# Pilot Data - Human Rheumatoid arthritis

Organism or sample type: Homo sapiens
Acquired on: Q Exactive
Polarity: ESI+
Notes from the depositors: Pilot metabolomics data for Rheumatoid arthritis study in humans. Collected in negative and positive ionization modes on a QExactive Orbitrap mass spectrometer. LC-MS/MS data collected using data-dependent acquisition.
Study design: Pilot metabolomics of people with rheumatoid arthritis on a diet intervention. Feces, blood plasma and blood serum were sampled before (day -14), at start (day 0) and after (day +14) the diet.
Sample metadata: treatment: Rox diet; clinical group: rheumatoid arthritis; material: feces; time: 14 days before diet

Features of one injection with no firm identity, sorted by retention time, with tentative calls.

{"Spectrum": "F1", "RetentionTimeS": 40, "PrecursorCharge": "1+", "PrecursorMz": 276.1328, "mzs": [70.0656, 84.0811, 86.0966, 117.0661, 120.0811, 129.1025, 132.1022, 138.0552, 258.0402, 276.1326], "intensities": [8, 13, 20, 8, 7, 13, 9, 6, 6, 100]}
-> Fragments with one fitting formula: 138.0552 C7H8NO2+, 132.1022 C6H14NO2+, 129.1025 C6H13N2O+, 120.0811 C8H10N+, 117.0661 C4H9N2O2+, 86.0966 C5H12N+, 84.0811 C5H10N+, 70.0656 C4H8N+.

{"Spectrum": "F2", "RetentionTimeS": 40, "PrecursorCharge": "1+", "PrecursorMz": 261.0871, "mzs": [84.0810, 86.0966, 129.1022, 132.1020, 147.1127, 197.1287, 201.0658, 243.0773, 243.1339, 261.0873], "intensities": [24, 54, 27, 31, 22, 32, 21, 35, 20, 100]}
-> Best ion formula, uncertain: C13H13N2O4+. The call may need more than this one scan.

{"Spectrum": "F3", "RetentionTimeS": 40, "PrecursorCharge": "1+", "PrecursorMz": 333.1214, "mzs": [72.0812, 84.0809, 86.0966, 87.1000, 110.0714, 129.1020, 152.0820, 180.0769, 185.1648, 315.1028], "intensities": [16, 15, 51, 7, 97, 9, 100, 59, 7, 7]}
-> Fragments with one fitting formula: 152.0820 C7H10N3O+, 129.1020 C6H13N2O+, 110.0714 C5H8N3+, 86.0966 C5H12N+, 84.0809 C5H10N+, 72.0812 C4H10N+. Formula candidates: C15H18ClN6O+ (score 0.11, explains 75%).

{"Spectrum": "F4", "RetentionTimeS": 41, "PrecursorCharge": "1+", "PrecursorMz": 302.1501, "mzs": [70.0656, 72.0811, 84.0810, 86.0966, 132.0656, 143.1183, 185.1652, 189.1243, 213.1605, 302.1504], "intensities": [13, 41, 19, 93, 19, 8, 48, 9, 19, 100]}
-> Fragments with one fitting formula: 143.1183 C7H15N2O+, 132.0656 C5H10NO3+, 86.0966 C5H12N+, 84.0810 C5H10N+, 72.0811 C4H10N+, 70.0656 C4H8N+.

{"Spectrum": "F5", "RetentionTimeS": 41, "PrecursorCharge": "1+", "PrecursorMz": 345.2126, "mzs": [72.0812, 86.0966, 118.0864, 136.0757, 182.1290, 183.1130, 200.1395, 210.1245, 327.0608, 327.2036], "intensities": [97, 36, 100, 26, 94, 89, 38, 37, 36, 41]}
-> Tentatively Gln-Val-Val, CC(C)C(NC(=O)C(NC(=O)C(N)CCC(N)=O)C(C)C)C(=O)O or a related isomer (C15H28N4O5, [M+H]+). Estimated probability 0.51.
Chance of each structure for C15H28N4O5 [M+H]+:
Gln-Val-Val, CC(C)C(NC(=O)C(NC(=O)C(N)CCC(N)=O)C(C)C)C(=O)O (39%)
something else (61%)
Peaks:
327.2036 = C15H27N4O4+ (H2O lost)
210.1245 = C10H16N3O2+ (C5H13NO3 lost)
200.1395 = C9H18N3O2+ (C6H11NO3 lost)
183.1130 = C9H15N2O2+ (C6H14N2O3 lost)
182.1290 = C9H16N3O+ (C6H13NO4 lost)
136.0757 = C8H10NO+
118.0864 = C5H12NO2+
86.0966 = C5H12N+
72.0812 = C4H10N+

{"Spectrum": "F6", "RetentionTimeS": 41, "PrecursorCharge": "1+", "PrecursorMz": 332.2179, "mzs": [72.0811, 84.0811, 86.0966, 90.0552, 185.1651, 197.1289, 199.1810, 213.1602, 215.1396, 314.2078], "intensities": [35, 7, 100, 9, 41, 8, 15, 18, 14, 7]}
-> Ion C15H30N3O5+, likely [M+H]+ of C15H29N3O5; structure open. Estimated probability 0.96.
Chance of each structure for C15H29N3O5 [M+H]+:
Ile-Ile-Ser, CCC(C)C(N)C(=O)NC(C(=O)NC(CO)C(=O)O)C(C)CC (9%)
Ile-Leu-Ser, CCC(C)C(N)C(=O)NC(CC(C)C)C(=O)NC(CO)C(=O)O (8%)
Leu-Ile-Ser, CCC(C)C(NC(=O)C(N)CC(C)C)C(=O)NC(CO)C(=O)O (7%)
Leu-Leu-Ser, CC(C)CC(N)C(=O)NC(CC(C)C)C(=O)NC(CO)C(=O)O (5%)
something else (71%)
Peaks:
314.2078 = C15H28N3O4+ (H2O lost)
215.1396 = C10H19N2O3+ (C5H11NO2 lost)
213.1602 = C11H21N2O2+ (C4H9NO3 lost)
199.1810 = C11H23N2O+ (C4H7NO4 lost)
197.1289 = C10H17N2O2+ (C5H13NO3 lost)
185.1651 = C10H21N2O+ (C5H9NO4 lost)
90.0552 = C3H8NO2+
86.0966 = C5H12N+
84.0811 = C5H10N+
72.0811 = C4H10N+

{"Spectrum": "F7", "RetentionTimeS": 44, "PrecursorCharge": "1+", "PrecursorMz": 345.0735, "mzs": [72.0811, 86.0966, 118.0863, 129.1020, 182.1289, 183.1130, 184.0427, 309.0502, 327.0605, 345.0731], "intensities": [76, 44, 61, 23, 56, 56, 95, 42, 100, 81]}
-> Fragments with one fitting formula: 129.1020 C6H13N2O+, 118.0863 C5H12NO2+, 86.0966 C5H12N+, 72.0811 C4H10N+.

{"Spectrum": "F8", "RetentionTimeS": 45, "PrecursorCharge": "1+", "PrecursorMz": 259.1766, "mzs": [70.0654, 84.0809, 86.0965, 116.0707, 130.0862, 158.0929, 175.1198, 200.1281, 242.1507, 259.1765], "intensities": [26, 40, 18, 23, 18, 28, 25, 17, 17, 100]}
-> Tentatively Arg-C5:0, CCCCC(=O)NC(CCCNC(=N)N)C(=O)O or a related isomer (C11H22N4O3, [M+H]+). The candidate was generated in silico. Estimated probability 0.53.
Chance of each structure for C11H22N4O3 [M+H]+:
Arg-C5:0, CCCCC(=O)NC(CCCNC(=N)N)C(=O)O (in silico) (53%)
CC(C)CC(=O)NC(CCCNC(=N)N)C(=O)O (in silico) (4%)
something else (43%)
Peaks:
259.1765 = precursor
242.1507 = C11H20N3O3+ (NH3 lost)
200.1281 = C10H18NO3+ (CH5N3 lost)
175.1198 = C6H15N4O2+ (C5H8O lost)
158.0929 = C6H12N3O2+ (C5H11NO lost)
130.0862 = C6H12NO2+ (C5H11N3O lost)
116.0707 = C5H10NO2+ (C6H13N3O lost)
86.0965 = C5H12N+ (C6H11N3O3 lost)
84.0809 = C5H10N+ (C6H13N3O3 lost)
70.0654 = C4H8N+ (C7H15N3O3 lost)

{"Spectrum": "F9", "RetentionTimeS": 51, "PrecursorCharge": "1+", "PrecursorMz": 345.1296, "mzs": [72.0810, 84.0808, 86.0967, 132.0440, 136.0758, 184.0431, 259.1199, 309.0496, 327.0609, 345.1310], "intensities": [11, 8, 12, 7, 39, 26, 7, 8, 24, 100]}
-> Fragments with one fitting formula: 136.0758 C8H10NO+, 86.0967 C5H12N+, 84.0808 C5H10N+, 72.0810 C4H10N+.

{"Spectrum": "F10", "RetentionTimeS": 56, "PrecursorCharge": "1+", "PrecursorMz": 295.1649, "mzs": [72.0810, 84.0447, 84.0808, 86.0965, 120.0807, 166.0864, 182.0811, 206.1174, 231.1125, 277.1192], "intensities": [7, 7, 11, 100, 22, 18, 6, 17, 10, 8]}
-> Tentatively H-Leu-Tyr-OH, CC(C)CC(N)C(=O)NC(Cc1ccc(O)cc1)C(=O)O or a related isomer (C15H22N2O4, [M+H]+). Class: Carboxylic acids and derivatives. Estimated probability 0.54.
Chance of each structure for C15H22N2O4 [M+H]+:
H-Leu-Tyr-OH, CC(C)CC(N)C(=O)NC(Cc1ccc(O)cc1)C(=O)O (54%)
Ile-Tyr, CCC(C)C(N)C(=O)NC(Cc1ccc(O)cc1)C(=O)O (11%)
something else (35%)
Peaks:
231.1125 = C13H15N2O2+ (C2H8O2 lost)
206.1174 = C12H16NO2+ (C3H7NO2 lost)
182.0811 = C9H12NO3+ (C6H11NO lost)
166.0864 = C9H12NO2+ (C6H11NO2 lost)
120.0807 = C8H10N+ (C7H13NO4 lost)
86.0965 = C5H12N+
84.0808 = C5H10N+
84.0447 = C4H6NO+
72.0810 = C4H10N+

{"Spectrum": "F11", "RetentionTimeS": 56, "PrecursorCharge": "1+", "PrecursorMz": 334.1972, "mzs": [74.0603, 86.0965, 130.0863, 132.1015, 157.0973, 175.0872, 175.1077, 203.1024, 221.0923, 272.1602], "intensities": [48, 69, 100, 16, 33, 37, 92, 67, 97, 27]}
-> Tentatively Thr-Thr-Leu, CC(C)CC(NC(=O)C(NC(=O)C(N)C(C)O)C(C)O)C(=O)O or a related isomer (C14H27N3O6, [M+H]+). Estimated probability 0.51.
Chance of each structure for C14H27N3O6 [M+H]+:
Thr-Thr-Leu, CC(C)CC(NC(=O)C(NC(=O)C(N)C(C)O)C(C)O)C(=O)O (19%)
Thr-Thr-Ile, CCC(C)C(NC(=O)C(NC(=O)C(N)C(C)O)C(C)O)C(=O)O (7%)
something else (74%)
Peaks:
272.1602 = C12H22N3O4+ (C2H6O2 lost)
221.0923 = C11H13N2O3+ (C3H15NO3 lost)
203.1024 = C8H15N2O4+ (C6H13NO2 lost)
175.1077 = C7H15N2O3+ (C7H13NO3 lost)
175.0872 = C10H11N2O+ (C4H17NO5 lost)
157.0973 = C7H13N2O2+ (C7H15NO4 lost)
132.1015 = C6H14NO2+
130.0863 = C6H12NO2+
86.0965 = C5H12N+
74.0603 = C3H8NO+

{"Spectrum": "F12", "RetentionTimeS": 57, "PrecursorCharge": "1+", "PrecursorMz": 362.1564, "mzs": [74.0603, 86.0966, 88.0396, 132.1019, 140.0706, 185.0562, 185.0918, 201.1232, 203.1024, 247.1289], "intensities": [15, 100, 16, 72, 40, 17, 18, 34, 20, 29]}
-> Ion C14H24N3O8+, likely [M+H]+ of C14H23N3O8; structure open. Estimated probability 0.98.
Chance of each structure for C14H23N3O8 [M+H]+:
Asp-Asp-Leu, CC(C)CC(NC(=O)C(CC(=O)O)NC(=O)C(N)CC(=O)O)C(=O)O (8%)
Asp-Asp-Ile, CCC(C)C(NC(=O)C(CC(=O)O)NC(=O)C(N)CC(=O)O)C(=O)O (7%)
something else (85%)
Peaks:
247.1289 = C10H19N2O5+ (C4H5NO3 lost)
203.1024 = C8H15N2O4+ (C6H9NO4 lost)
201.1232 = C9H17N2O3+ (C5H7NO5 lost)
185.0918 = C8H13N2O3+ (C6H11NO5 lost)
185.0562 = C7H9N2O4+ (C7H15NO4 lost)
140.0706 = C7H10NO2+
132.1019 = C6H14NO2+
88.0396 = C3H6NO2+
86.0966 = C5H12N+
74.0603 = C3H8NO+

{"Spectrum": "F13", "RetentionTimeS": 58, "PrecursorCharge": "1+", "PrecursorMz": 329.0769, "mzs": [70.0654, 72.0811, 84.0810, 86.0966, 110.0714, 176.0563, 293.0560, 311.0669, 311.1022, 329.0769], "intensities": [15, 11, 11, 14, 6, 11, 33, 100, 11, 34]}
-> Ion C16H13N2O6+, likely [M+H]+ of C16H12N2O6; structure open. Estimated probability 0.90.
Chance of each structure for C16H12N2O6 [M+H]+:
Actinocin, Cc1c2oc3c(C)ccc(C(=O)O)c3nc-2c(C(=O)O)c(N)c1=O (21%)
O=C(O)c1cc(N=CC=Nc2ccc(O)c(C(=O)O)c2)ccc1O (11%)
O=C(O)c1cccc(N=CC=Nc2cccc(C(=O)O)c2O)c1O (7%)
O=C(O)c1cc(C=NN=Cc2ccc(O)c(C(=O)O)c2)ccc1O (6%)
something else (55%)
Peaks:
329.0769 = precursor
311.0669 = C16H11N2O5+ (H2O lost)
293.0560 = C16H9N2O4+ (2 H2O lost)

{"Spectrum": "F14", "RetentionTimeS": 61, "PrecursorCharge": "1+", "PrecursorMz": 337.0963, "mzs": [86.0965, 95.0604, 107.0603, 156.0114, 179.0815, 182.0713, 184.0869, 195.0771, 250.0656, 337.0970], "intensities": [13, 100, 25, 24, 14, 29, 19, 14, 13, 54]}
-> Best ion formula, uncertain: C14H17N4O4S+. Estimated probability 0.70.
Peaks:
337.0970 = precursor
195.0771 = C9H11N2O3+ (C5H6N2OS lost)
184.0869 = C11H10N3+ (C3H7NO4S lost)
182.0713 = C11H8N3+ (C3H9NO4S lost)
179.0815 = C9H11N2O2+ (C5H6N2O2S lost)
156.0114 = C6H6NO2S+ (C8H11N3O2 lost)
107.0603 = C6H7N2+
95.0604 = C5H7N2+
86.0965 = C5H12N+

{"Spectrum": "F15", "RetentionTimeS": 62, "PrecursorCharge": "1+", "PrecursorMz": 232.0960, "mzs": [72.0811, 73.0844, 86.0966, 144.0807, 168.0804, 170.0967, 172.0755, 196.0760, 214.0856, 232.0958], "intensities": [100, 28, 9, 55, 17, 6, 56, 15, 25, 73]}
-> Composition C13H14NO3+; not identified further. Estimated probability 0.98.
Chance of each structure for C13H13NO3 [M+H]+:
2-(1,3,4,9-tetrahydropyrano[3,4-b]indol-1-yl)acetic acid, O=C(O)CC1OCCc2c1[nH]c1ccccc21 (24%)
5-(1H-indol-3-yl)-2-oxopentanoic acid, O=C(O)C(=O)CCCc1c[nH]c2ccccc12 (4%)
something else (72%)
Peaks:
232.0958 = precursor
214.0856 = C13H12NO2+ (H2O lost)
196.0760 = C13H10NO+ (2 H2O lost)
172.0755 = C11H10NO+ (C2H4O2 lost)
170.0967 = C12H12N+ (CH2O3 lost)
168.0804 = C12H10N+ (CH2O2 + H2O lost)
144.0807 = C10H10N+ (C3H4O3 lost)

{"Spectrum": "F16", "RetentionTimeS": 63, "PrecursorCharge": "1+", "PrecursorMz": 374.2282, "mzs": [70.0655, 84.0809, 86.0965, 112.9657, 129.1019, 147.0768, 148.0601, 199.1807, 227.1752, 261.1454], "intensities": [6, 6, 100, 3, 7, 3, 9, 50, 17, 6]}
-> Tentatively Ile-Ile-Glu, CCC(C)C(N)C(=O)NC(C(=O)NC(CCC(=O)O)C(=O)O)C(C)CC or a related isomer (C17H31N3O6, [M+H]+). Estimated probability 0.51.
Chance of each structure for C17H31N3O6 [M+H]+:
Ile-Ile-Glu, CCC(C)C(N)C(=O)NC(C(=O)NC(CCC(=O)O)C(=O)O)C(C)CC (14%)
Leu-Leu-Glu, CC(C)CC(N)C(=O)NC(CC(C)C)C(=O)NC(CCC(=O)O)C(=O)O (10%)
Ile-Leu-Glu, CCC(C)C(N)C(=O)NC(CC(C)C)C(=O)NC(CCC(=O)O)C(=O)O (7%)
Leu-Ile-Glu, CCC(C)C(NC(=O)C(N)CC(C)C)C(=O)NC(CCC(=O)O)C(=O)O (5%)
something else (64%)
Peaks:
261.1454 = C11H21N2O5+ (C6H11NO lost)
227.1752 = C12H23N2O2+ (C5H9NO4 lost)
199.1807 = C11H23N2O+ (C6H9NO5 lost)
148.0601 = C5H10NO4+
129.1019 = C6H13N2O+
86.0965 = C5H12N+
84.0809 = C5H10N+
70.0655 = C4H8N+

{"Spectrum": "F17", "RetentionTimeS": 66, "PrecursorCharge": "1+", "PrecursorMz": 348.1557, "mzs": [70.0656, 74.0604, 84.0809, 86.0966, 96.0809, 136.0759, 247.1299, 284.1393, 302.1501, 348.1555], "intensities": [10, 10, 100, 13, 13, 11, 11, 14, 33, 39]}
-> Precursor loses CH2O2 to 302.1501, CH2O2 + H2O to 284.1393. Formula candidates: C17H22N3O5+ (score 0.87, explains 84%). Top candidate: [M+H]+ of C17H21N3O5. Under C17H22N3O5+: peaks explained: 302.1501 C16H20N3O3+, 284.1393 C16H18N3O2+, 136.0759 C8H10NO+, 96.0809 C6H10N+, 86.0966 C5H12N+, 84.0809 C5H10N+, 74.0604 C3H8NO+, 70.0656 C4H8N+.

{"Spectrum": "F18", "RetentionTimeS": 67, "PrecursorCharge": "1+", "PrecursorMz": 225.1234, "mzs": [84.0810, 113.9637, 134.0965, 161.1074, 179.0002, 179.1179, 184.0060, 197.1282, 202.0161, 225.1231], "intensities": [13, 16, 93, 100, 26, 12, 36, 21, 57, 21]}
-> Best ion formula, uncertain: C11H17N2O3+. The call may need more than this one scan. Estimated probability 0.75.
Chance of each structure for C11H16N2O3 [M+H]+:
2-amino-6-(2-formylpyrrol-1-yl)hexanoic acid, NC(CCCCn1cccc1C=O)C(=O)O (33%)
something else (67%)
Peaks:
225.1231 = precursor
197.1282 = C10H17N2O2+ (CO lost)
179.1179 = C10H15N2O+ (CH2O2 lost)
161.1074 = C10H13N2+ (CH2O2 + H2O lost)
134.0965 = C9H12N+ (C2H5NO3 lost)
84.0810 = C5H10N+ (C6H7NO3 lost)

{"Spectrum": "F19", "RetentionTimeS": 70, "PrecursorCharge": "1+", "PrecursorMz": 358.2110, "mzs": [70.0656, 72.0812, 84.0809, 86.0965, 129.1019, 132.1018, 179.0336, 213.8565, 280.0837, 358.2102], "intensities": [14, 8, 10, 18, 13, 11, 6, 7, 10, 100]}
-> Ion C18H29N3NaO3+, likely [M+Na]+ of C18H29N3O3; structure open. This ion alone may not settle the call. Estimated probability 0.80.
Peaks:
358.2102 = precursor
132.1018 = C6H14NO2+
129.1019 = C6H13N2O+
86.0965 = C5H12N+
84.0809 = C5H10N+
72.0812 = C4H10N+
70.0656 = C4H8N+

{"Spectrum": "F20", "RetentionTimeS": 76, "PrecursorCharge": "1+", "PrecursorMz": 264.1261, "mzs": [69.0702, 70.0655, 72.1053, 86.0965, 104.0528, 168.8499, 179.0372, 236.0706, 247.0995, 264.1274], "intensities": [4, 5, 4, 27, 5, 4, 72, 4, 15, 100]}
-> [M+H]+ of C14H18ClN3, probably Didesethyl Chloroquine, CC(CCCN)Nc1ccnc2cc(Cl)ccc12. Estimated probability 0.83.
Chance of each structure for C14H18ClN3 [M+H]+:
Didesethyl Chloroquine, CC(CCCN)Nc1ccnc2cc(Cl)ccc12 (83%)
something else (17%)
Peaks:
264.1274 = precursor
247.0995 = C14H16ClN2+ (NH3 lost)
179.0372 = C9H8ClN2+ (*Nc1ccnc2cc(Cl)ccc12)
86.0965 = C5H12N+ (*C(C)CCCN)
70.0655 = C4H8N+ (C10H11ClN2 lost)
69.0702 = C5H9+ (C9H10ClN3 lost)

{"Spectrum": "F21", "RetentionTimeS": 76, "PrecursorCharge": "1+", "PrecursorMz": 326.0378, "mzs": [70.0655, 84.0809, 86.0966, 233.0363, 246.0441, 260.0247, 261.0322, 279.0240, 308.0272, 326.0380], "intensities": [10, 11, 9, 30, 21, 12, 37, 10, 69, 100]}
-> [M+H]+ of C11H11N5O3S2, probably Urothion, CSc1c(C(O)CO)sc2nc3nc(N)[nH]c(=O)c3nc12. Estimated probability 0.74.
Chance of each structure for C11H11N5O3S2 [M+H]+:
Urothion, CSc1c(C(O)CO)sc2nc3nc(N)[nH]c(=O)c3nc12 (74%)
something else (26%)
Peaks:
326.0380 = precursor
308.0272 = C11H10N5O2S2+ (H2O lost)
279.0240 = C10H9N5OS2+•
261.0322 = C10H7N5O2S+•
260.0247 = C10H6N5O2S+ (CH6OS lost)
246.0441 = C10H8N5OS+ (CH4O2S lost)
233.0363 = C9H7N5OS+•
70.0655 = C4H8N+

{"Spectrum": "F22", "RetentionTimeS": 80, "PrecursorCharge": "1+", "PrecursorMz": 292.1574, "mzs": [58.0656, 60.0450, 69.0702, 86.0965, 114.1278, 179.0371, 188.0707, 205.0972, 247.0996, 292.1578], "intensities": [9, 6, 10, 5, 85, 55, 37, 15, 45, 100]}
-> [M+H]+ of C16H22ClN3, probably Desethylchloroquine, CCNCCCC(C)Nc1ccnc2cc(Cl)ccc12. Estimated probability 0.75.
Chance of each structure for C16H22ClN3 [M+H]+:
Desethylchloroquine, CCNCCCC(C)Nc1ccnc2cc(Cl)ccc12 (75%)
CC(CCCN(C)C)Nc1ccnc2cc(Cl)ccc12 (3%)
something else (22%)
Peaks:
292.1578 = precursor
247.0996 = C14H16ClN2+ (C2H7N lost)
179.0371 = C9H8ClN2+ (*Nc1ccnc2cc(Cl)ccc12)
114.1278 = C7H16N+ (*C(C)CCCNCC)
86.0965 = C5H12N+ (*CCCNCC)
69.0702 = C5H9+
58.0656 = C3H8N+

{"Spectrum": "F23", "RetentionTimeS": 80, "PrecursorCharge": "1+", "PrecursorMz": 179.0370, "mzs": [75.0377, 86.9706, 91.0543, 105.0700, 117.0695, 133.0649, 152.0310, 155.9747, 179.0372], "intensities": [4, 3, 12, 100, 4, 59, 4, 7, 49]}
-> Fragments with one fitting formula: 91.0543 C7H7+.

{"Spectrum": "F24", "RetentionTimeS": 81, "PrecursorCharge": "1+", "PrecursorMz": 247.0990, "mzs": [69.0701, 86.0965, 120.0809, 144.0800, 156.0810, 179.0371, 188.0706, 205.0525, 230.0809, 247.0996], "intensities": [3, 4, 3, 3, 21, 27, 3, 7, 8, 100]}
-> Reads as calcium adduct ion (CaC11H17N3O+). Estimated probability 0.59.

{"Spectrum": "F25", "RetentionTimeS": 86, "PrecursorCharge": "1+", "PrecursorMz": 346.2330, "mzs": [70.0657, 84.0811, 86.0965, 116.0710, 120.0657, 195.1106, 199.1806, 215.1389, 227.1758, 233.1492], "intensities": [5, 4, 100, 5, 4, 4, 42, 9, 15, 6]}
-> Tentatively Leu-Leu-Thr, CC(C)CC(N)C(=O)NC(CC(C)C)C(=O)NC(C(=O)O)C(C)O or a related isomer (C16H31N3O5, [M+H]+). Estimated probability 0.50.
Peaks:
233.1492 = C10H21N2O4+ (C6H11NO lost)
227.1758 = C12H23N2O2+ (C4H9NO3 lost)
215.1389 = C10H19N2O3+ (C6H13NO2 lost)
199.1806 = C11H23N2O+ (C5H9NO4 lost)
120.0657 = C4H10NO3+
116.0710 = C5H10NO2+
86.0965 = C5H12N+
84.0811 = C5H10N+
70.0657 = C4H8N+

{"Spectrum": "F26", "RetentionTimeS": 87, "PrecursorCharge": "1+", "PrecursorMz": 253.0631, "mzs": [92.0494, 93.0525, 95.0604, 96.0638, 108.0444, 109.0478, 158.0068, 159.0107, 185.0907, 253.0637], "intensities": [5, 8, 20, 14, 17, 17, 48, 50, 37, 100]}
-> Fragments with one fitting formula: 108.0444 C6H6NO+, 95.0604 C5H7N2+, 92.0494 C6H6N+.

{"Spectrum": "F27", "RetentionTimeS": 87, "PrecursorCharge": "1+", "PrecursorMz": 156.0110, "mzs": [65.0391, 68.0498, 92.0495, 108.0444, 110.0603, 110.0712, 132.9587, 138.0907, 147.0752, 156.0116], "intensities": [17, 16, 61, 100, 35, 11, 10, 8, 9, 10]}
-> Best ion formula, uncertain: C6H6NO2S+. The call may need more than this one scan. Estimated probability 0.62.
Peaks:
156.0116 = precursor
108.0444 = C6H6NO+ (OS lost)
92.0495 = C6H6N+ (O2S lost)
68.0498 = C4H6N+ (C2O2S lost)
65.0391 = C5H5+ (CHNO2S lost)

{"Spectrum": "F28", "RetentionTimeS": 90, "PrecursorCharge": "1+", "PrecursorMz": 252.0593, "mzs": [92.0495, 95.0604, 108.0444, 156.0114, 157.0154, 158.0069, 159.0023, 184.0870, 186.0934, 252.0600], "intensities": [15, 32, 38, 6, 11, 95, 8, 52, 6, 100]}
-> Fragments with one fitting formula: 95.0604 C5H7N2+.

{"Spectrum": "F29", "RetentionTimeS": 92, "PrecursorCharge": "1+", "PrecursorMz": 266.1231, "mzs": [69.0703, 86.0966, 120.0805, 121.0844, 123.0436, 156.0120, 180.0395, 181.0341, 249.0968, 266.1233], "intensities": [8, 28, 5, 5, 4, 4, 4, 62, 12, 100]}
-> Precursor loses NH3 to 249.0968. Fragments with one fitting formula: 86.0966 C5H12N+, 69.0703 C5H9+.

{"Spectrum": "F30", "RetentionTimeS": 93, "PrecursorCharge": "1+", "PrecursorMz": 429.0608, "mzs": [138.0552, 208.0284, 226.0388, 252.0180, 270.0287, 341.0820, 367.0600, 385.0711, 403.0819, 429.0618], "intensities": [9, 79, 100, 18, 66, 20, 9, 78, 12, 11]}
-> Precursor loses CO2 to 385.0711. Fragments with one fitting formula: 138.0552 C7H8NO2+.

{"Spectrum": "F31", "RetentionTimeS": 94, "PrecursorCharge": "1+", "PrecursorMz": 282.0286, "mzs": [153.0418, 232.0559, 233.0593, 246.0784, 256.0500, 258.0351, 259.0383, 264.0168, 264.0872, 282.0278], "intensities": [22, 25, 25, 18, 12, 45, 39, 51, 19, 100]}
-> Unassigned.

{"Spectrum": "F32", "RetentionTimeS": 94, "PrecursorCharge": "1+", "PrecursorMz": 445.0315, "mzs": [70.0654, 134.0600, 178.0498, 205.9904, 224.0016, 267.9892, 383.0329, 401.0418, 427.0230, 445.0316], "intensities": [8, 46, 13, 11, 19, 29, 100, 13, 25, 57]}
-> Precursor loses CO2 to 401.0418. Fragments with one fitting formula: 70.0654 C4H8N+.

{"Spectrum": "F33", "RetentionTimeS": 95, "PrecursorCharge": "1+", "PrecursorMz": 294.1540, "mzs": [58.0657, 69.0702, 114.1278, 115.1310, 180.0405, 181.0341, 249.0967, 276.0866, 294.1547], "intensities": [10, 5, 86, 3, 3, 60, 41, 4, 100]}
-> Precursor loses C2H7N to 249.0967. Fragments with one fitting formula: 114.1278 C7H16N+, 69.0702 C5H9+, 58.0657 C3H8N+.

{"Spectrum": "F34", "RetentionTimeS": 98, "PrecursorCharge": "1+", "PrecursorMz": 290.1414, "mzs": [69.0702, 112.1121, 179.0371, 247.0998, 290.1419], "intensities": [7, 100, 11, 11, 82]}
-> Composition C16H21ClN3+; not identified further. Class: Quinolines and derivatives. Estimated probability 0.92.
Chance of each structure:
Cletoquine, CC(CCCNCCO)Nc1ccnc2cc(Cl)ccc12 as [M+H-H2O]+ (30%)
C=CNCCCC(C)Nc1ccnc2cc(Cl)ccc12 as [M+H]+ (in silico) (5%)
something else (65%)
Peaks:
290.1419 = precursor
247.0998 = C14H16ClN2+ (C2H5N lost)
179.0371 = C9H8ClN2+ (C7H13N lost)
112.1121 = C7H14N+ (C9H7ClN2 lost)
69.0702 = C5H9+
